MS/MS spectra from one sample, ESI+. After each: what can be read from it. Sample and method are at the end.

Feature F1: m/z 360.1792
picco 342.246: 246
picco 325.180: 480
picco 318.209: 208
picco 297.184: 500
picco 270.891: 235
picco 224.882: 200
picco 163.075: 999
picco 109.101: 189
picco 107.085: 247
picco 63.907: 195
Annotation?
Ion formula probably C20H26NO5+. This scan alone may not settle the call. Eluted at 1135 s.

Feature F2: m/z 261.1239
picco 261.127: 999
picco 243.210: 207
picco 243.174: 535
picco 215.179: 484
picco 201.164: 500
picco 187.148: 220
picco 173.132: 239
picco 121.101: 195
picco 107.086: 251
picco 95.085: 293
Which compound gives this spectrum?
Fragments with one fitting formula: 173.132 C13H17+, 121.101 C9H13+, 107.086 C8H11+, 95.085 C7H11+. Eluted at 1139 s.

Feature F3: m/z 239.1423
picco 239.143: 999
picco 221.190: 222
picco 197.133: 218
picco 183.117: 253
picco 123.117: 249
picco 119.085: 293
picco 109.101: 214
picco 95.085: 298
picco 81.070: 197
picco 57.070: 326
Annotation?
Ion formula probably C17H19O+. Estimated probability 0.61. Eluted at 1137 s.
Fragment ions: 57.070 = C4H9+; 81.070 = C6H9+; 95.085 = C7H11+; 109.101 = C8H13+; 119.085 = C9H11+; 123.117 = C9H15+; 183.117 = C14H15+; 197.133 = C15H17+; 239.143 = precursor

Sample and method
Mass spectrometer: Q Exactive HF
This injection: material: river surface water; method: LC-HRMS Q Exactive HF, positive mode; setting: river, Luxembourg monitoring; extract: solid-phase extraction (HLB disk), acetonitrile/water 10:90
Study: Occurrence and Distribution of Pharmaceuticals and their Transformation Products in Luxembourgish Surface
